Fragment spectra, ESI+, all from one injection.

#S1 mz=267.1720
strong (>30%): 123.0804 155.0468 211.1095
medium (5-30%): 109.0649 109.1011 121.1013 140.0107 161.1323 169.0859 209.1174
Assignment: [M+H]+ of C12H27O4P; a weak lead is Tributyl phosphate, CCCCOP(=O)(OCCCC)OCCCC or something close to it. Likely class: Organic phosphoric acids and derivatives. Confidence 0.51. Eluted at 435 s.
Chance of each structure for C12H27O4P [M+H]+: Tributyl phosphate, CCCCOP(=O)(OCCCC)OCCCC: 0.46; Triisobutyl phosphate, CC(C)COP(=O)(OCC(C)C)OCC(C)C: 0.07; something else: 0.47
Peak assignments: m/z 109.0649 C7H9O+; m/z 109.1011 C8H13+; m/z 121.1013 C9H13+; m/z 123.0804 C8H11O+; m/z 155.0468 C4H12O4P+; m/z 161.1323 C12H17+; m/z 211.1095 C8H20O4P+ (loss of C4H8)

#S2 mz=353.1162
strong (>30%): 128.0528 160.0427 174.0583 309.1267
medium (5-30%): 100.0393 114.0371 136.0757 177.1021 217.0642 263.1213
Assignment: Tentatively Benzylpenicilloic acid, CC1(C)SC(C(NC(=O)Cc2ccccc2)C(=O)O)NC1C(=O)O (C16H20N2O5S, [M+H]+). Likely class: Carboxylic acids and derivatives. Confidence 0.53. Eluted at 182 s.
Chance of each structure for C16H20N2O5S [M+H]+: Benzylpenicilloic acid, CC1(C)SC(C(NC(=O)Cc2ccccc2)C(=O)O)NC1C(=O)O: 0.53; CC1(C)C(C(=O)O)N2C(=O)C(NC(=O)Cc3ccccc3)C2[SH]1O: 0.07; something else: 0.40
Peak assignments: m/z 100.0393 C4H6NO2+; m/z 114.0371 C5H8NS+; m/z 128.0528 C6H10NS+; m/z 136.0757 C8H10NO+; m/z 160.0427 C6H10NO2S+; m/z 174.0583 C7H12NO2S+; m/z 177.1021 C10H13N2O+; m/z 217.0642 C8H13N2O3S+; m/z 263.1213 C14H19N2OS+ (loss of C2H2O4); m/z 309.1267 C15H21N2O3S+ (loss of CO2)

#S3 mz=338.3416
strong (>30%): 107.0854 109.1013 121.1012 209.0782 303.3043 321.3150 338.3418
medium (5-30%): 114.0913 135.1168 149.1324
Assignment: A weak lead: FA 22:1 amide, C22H43NO, [M+H]+. Confidence 0.56. Eluted at 501 s.
Peak assignments: m/z 107.0854 C8H11+; m/z 109.1013 C8H13+; m/z 114.0913 C6H12NO+; m/z 121.1012 C9H13+; m/z 135.1168 C10H15+; m/z 149.1324 C11H17+; m/z 303.3043 C22H39+ (loss of H2O + NH3); m/z 321.3150 C22H41O+ (loss of NH3); m/z 338.3418 C22H44NO+ precursor

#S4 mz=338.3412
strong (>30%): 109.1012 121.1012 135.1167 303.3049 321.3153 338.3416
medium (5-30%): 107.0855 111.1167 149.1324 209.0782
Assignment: A weak lead: FA 22:1 amide, C22H43NO, [M+H]+. Confidence 0.51. Eluted at 508 s.
Peak assignments: m/z 107.0855 C8H11+; m/z 109.1012 C8H13+; m/z 111.1167 C8H15+; m/z 121.1012 C9H13+; m/z 135.1167 C10H15+; m/z 149.1324 C11H17+; m/z 303.3049 C22H39+ (loss of H2O + NH3); m/z 321.3153 C22H41O+ (loss of NH3); m/z 338.3416 C22H44NO+ precursor

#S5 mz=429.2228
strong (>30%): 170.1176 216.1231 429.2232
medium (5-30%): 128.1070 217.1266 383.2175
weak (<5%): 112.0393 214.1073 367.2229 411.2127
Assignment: Tentative composition C20H33N2O8+. Confidence 0.62. Eluted at 258 s.
Peak assignments: m/z 128.1070 C7H14NO+; m/z 170.1176 C9H16NO2+; m/z 214.1073 C10H16NO4+; m/z 216.1231 C10H18NO4+; m/z 367.2229 C19H31N2O5+ (loss of CH2O3); m/z 383.2175 C19H31N2O6+ (loss of CH2O2); m/z 411.2127 C20H31N2O7+ (loss of H2O); m/z 429.2232 C20H33N2O8+ precursor

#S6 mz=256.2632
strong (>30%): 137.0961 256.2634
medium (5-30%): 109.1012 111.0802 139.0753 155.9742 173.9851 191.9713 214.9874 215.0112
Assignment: Formula candidates: C16H34NO+ (score 0.16, explains 33%). Eluted at 489 s.

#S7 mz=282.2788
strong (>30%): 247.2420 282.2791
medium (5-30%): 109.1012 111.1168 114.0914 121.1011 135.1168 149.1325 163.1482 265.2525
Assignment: A weak lead: FA 18:1 amide, C18H35NO, [M+H]+. Confidence 0.52. Eluted at 493 s.
Peak assignments: m/z 109.1012 C8H13+; m/z 111.1168 C8H15+; m/z 114.0914 C6H12NO+; m/z 121.1011 C9H13+; m/z 135.1168 C10H15+; m/z 149.1325 C11H17+; m/z 247.2420 C18H31+ (loss of H2O + NH3); m/z 265.2525 C18H33O+ (loss of NH3); m/z 282.2791 C18H36NO+ precursor

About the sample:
Organism: Mus musculus
Instrument: Q Exactive
Method: Q Exactive, C18 reverse phase, ESI positive, data-dependent MS/MS
Extract: methanol-water (1:1), C18 fractions
Material: primary neuronal culture
Dataset: Mice neuronal culture C18-collected fractions
Repository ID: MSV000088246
